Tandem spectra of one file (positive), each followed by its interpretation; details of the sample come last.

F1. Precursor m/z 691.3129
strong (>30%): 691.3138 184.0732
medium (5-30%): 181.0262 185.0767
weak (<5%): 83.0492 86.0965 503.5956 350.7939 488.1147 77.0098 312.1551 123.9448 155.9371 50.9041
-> Low-mass fragments fit 86.0965 C5H12N+, 83.0492 C5H7O+. RT 8.0 min.

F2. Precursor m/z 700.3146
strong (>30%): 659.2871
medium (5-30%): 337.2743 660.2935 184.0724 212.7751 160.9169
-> Formula candidates: C31H51NNaO15+, score 0.22. RT 8.1 min.

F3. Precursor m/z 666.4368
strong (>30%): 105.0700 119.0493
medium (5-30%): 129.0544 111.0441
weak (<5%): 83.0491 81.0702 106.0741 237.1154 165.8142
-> Formula candidates: C40H60NO7+, score 0.69. Top candidate: [M+H]+ of C40H59NO7. Assuming C40H60NO7+: main product ions: 129.0544 C6H9O3+, 119.0493 C8H7O+, 111.0441 C6H7O2+, 105.0700 C8H9+. RT 9.2 min.

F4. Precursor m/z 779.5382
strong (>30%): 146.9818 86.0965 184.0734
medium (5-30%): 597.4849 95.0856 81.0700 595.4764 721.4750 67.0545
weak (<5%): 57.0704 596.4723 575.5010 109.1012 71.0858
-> Ion formula probably C42H78NNaO8P+. What was isolated is the M+1 isotope of that ion. RT 9.2 min.
